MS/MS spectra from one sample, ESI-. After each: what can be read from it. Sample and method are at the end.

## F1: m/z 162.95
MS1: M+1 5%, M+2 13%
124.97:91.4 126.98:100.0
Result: Likely inorganic or metal-containing ion. This scan alone may not settle the call. (p = 0.78). RT 49.3 min. Collision energy 35.

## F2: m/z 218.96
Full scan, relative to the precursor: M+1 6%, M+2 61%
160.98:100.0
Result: Tentative composition C8H5Cl2O3-. RT 49.4 min. Collision energy 35.

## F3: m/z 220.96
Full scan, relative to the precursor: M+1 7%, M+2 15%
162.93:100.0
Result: Ion formula C8H5Cl2O3-; adduct and structure open. What was isolated is the M+2 isotope of that ion. RT 49.4 min. Collision energy 35.

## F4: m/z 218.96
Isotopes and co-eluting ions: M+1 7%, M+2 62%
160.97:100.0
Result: Tentative composition C8H5Cl2O3-. This scan alone may not settle the call. RT 49.4 min. Collision energy 35.

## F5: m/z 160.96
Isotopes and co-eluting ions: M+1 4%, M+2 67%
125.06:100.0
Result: Ion formula C6H3Cl2O-; adduct and structure open. May be an in-source fragment. RT 49.4 min. Collision energy 35.

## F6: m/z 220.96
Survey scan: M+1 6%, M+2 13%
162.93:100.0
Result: Ion formula C8H5Cl2O3-; adduct and structure open. What was isolated is the M+2 isotope of that ion. RT 49.4 min. Collision energy 35.

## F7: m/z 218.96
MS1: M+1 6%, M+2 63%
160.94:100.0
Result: Ion formula C8H5Cl2O3-; adduct and structure open. This scan alone may not settle the call. RT 49.4 min. Collision energy 35.

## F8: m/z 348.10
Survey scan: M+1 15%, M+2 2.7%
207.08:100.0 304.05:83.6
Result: Tentative composition C16H18N3O4S-. This scan alone may not settle the call. RT 49.4 min. Collision energy 35.

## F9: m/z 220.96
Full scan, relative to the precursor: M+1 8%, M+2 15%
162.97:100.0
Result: [M-H]- of C8H6Cl2O3; a weak lead is 2,4-Dichlorophenoxyacetic acid, O=C(O)COc1ccc(Cl)cc1Cl or something close to it. What was isolated is the M+2 isotope of that ion. (p = 0.61). RT 49.4 min. Collision energy 35.

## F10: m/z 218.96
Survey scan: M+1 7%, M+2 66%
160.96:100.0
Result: [M-H]- of C8H6Cl2O3; best candidate, uncertain: 2,4-Dichlorophenoxyacetic acid, O=C(O)COc1ccc(Cl)cc1Cl. Likely class: Benzene and substituted derivatives. (p = 0.65). RT 49.4 min. Collision energy 35.
Ranked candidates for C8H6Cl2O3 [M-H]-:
2,4-Dichlorophenoxyacetic acid, O=C(O)COc1ccc(Cl)cc1Cl 65%
none of these 35%

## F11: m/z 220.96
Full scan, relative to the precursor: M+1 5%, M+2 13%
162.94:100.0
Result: Ion formula C8H5Cl2O3-; adduct and structure open. What was isolated is the M+2 isotope of that ion. RT 49.5 min. Collision energy 35.

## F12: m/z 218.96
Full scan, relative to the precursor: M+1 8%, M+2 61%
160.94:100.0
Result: Ion formula C8H5Cl2O3-; adduct and structure open. This scan alone may not settle the call. RT 49.5 min. Collision energy 35.

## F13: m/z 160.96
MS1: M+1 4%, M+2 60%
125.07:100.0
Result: Ion formula C6H3Cl2O-; adduct and structure open. May be an in-source fragment. RT 49.5 min. Collision energy 35.

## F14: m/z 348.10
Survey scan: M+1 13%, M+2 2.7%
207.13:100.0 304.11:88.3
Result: Tentative composition C16H18N3O4S-. This scan alone may not settle the call. RT 49.5 min. Collision energy 35.

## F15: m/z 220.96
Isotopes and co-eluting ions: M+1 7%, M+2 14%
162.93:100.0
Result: Ion formula C8H5Cl2O3-; adduct and structure open. What was isolated is the M+2 isotope of that ion. RT 49.5 min. Collision energy 35.

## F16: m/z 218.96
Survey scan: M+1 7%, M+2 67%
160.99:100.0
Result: Tentative composition C8H5Cl2O3-. This scan alone may not settle the call. RT 49.5 min. Collision energy 35.

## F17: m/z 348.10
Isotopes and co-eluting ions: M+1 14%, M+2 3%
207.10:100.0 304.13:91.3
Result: [M-H]- of C16H19N3O4S; a weak lead is Ampicillin, CC1(C)SC2C(NC(=O)C(N)c3ccccc3)C(=O)N2C1C(=O)O or something close to it. This scan alone may not settle the call. (p = 0.56). RT 49.5 min. Collision energy 35.
Ranked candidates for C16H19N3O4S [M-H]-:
Ampicillin, CC1(C)SC2C(NC(=O)C(N)c3ccccc3)C(=O)N2C1C(=O)O 56%
CC1(C)SC2CN(NC(=O)Cc3ccccc3)C(=O)N2C1C(=O)O 6%
Penicillin T, CC1(C)SC2C(NC(=O)Cc3ccc(N)cc3)C(=O)N2C1C(=O)O 6%
cephradine, CC1=C(C(=O)O)N2C(=O)C(NC(=O)C(N)C3=CCC=CC3)C2SC1 4%
none of these 28%

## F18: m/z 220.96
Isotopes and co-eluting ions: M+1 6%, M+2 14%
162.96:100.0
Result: Ion formula C8H5Cl2O3-; adduct and structure open. What was isolated is the M+2 isotope of that ion. RT 49.5 min. Collision energy 35.

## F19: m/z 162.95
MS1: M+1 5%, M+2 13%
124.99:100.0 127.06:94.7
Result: Likely inorganic or metal-containing ion. This scan alone may not settle the call. (p = 0.78). RT 49.5 min. Collision energy 35.

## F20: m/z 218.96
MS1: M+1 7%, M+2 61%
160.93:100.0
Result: Tentative composition C8H5Cl2O3-. RT 49.5 min. Collision energy 35.

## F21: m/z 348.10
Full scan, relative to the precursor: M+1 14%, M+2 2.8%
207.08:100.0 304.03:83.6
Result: [M-H]- of C16H19N3O4S; a weak lead is Ampicillin, CC1(C)SC2C(NC(=O)C(N)c3ccccc3)C(=O)N2C1C(=O)O or something close to it. This scan alone may not settle the call. (p = 0.56). RT 49.5 min. Collision energy 35.
Ranked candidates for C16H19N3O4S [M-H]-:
Ampicillin, CC1(C)SC2C(NC(=O)C(N)c3ccccc3)C(=O)N2C1C(=O)O 56%
CC1(C)SC2CN(NC(=O)Cc3ccccc3)C(=O)N2C1C(=O)O 6%
Penicillin T, CC1(C)SC2C(NC(=O)Cc3ccc(N)cc3)C(=O)N2C1C(=O)O 6%
cephradine, CC1=C(C(=O)O)N2C(=O)C(NC(=O)C(N)C3=CCC=CC3)C2SC1 4%
none of these 28%

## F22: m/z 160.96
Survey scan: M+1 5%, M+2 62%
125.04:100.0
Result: Tentative composition C6H3Cl2O-. May be an in-source fragment. RT 49.5 min. Collision energy 35.

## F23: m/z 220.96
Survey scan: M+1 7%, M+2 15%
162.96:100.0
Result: Ion formula C8H5Cl2O3-; adduct and structure open. What was isolated is the M+2 isotope of that ion. RT 49.5 min. Collision energy 35.

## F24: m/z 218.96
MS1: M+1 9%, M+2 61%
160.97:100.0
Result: Tentative composition C8H5Cl2O3-. This scan alone may not settle the call. RT 49.6 min. Collision energy 35.

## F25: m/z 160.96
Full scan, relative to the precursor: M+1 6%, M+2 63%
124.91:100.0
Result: Tentative composition C6H3Cl2O-. May be an in-source fragment. RT 49.6 min. Collision energy 35.

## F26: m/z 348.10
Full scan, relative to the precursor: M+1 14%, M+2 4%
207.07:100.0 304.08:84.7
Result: [M-H]- of C16H19N3O4S; a weak lead is Ampicillin, CC1(C)SC2C(NC(=O)C(N)c3ccccc3)C(=O)N2C1C(=O)O or something close to it. This scan alone may not settle the call. (p = 0.56). RT 49.6 min. Collision energy 35.
Ranked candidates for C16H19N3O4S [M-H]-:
Ampicillin, CC1(C)SC2C(NC(=O)C(N)c3ccccc3)C(=O)N2C1C(=O)O 56%
CC1(C)SC2CN(NC(=O)Cc3ccccc3)C(=O)N2C1C(=O)O 6%
Penicillin T, CC1(C)SC2C(NC(=O)Cc3ccc(N)cc3)C(=O)N2C1C(=O)O 6%
cephradine, CC1=C(C(=O)O)N2C(=O)C(NC(=O)C(N)C3=CCC=CC3)C2SC1 4%
none of these 28%

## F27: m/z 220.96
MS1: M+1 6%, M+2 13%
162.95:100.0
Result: Ion formula C8H5Cl2O3-; adduct and structure open. What was isolated is the M+2 isotope of that ion. RT 49.6 min. Collision energy 35.

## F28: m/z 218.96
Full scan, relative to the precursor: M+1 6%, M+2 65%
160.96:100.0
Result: Tentative composition C8H5Cl2O3-. RT 49.6 min. Collision energy 35.

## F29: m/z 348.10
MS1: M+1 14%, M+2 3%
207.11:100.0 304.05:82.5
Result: [M-H]- of C16H19N3O4S; a weak lead is Ampicillin, CC1(C)SC2C(NC(=O)C(N)c3ccccc3)C(=O)N2C1C(=O)O or something close to it. This scan alone may not settle the call. (p = 0.56). RT 49.6 min. Collision energy 35.
Ranked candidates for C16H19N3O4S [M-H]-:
Ampicillin, CC1(C)SC2C(NC(=O)C(N)c3ccccc3)C(=O)N2C1C(=O)O 56%
CC1(C)SC2CN(NC(=O)Cc3ccccc3)C(=O)N2C1C(=O)O 6%
Penicillin T, CC1(C)SC2C(NC(=O)Cc3ccc(N)cc3)C(=O)N2C1C(=O)O 6%
cephradine, CC1=C(C(=O)O)N2C(=O)C(NC(=O)C(N)C3=CCC=CC3)C2SC1 4%
none of these 28%

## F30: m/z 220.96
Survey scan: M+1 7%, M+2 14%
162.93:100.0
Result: Ion formula C8H5Cl2O3-; adduct and structure open. What was isolated is the M+2 isotope of that ion. RT 49.6 min. Collision energy 35.

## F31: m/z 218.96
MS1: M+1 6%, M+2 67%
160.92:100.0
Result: Ion formula C8H5Cl2O3-; adduct and structure open. This scan alone may not settle the call. RT 49.6 min. Collision energy 35.

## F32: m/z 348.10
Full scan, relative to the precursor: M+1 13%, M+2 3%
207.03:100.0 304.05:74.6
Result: [M-H]- of C16H19N3O4S; a weak lead is Ampicillin, CC1(C)SC2C(NC(=O)C(N)c3ccccc3)C(=O)N2C1C(=O)O or something close to it. This scan alone may not settle the call. (p = 0.56). RT 49.6 min. Collision energy 35.
Ranked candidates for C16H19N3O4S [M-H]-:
Ampicillin, CC1(C)SC2C(NC(=O)C(N)c3ccccc3)C(=O)N2C1C(=O)O 56%
CC1(C)SC2CN(NC(=O)Cc3ccccc3)C(=O)N2C1C(=O)O 6%
Penicillin T, CC1(C)SC2C(NC(=O)Cc3ccc(N)cc3)C(=O)N2C1C(=O)O 6%
cephradine, CC1=C(C(=O)O)N2C(=O)C(NC(=O)C(N)C3=CCC=CC3)C2SC1 4%
none of these 28%

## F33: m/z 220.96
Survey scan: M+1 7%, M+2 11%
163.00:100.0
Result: Ion formula C8H5Cl2O3-; adduct and structure open. What was isolated is the M+2 isotope of that ion. RT 49.6 min. Collision energy 35.

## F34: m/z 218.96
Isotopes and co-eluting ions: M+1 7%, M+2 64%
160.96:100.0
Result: Ion formula C8H5Cl2O3-; adduct and structure open. RT 49.7 min. Collision energy 35.

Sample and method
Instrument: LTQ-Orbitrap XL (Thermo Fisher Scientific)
Sample: blank injection
Title: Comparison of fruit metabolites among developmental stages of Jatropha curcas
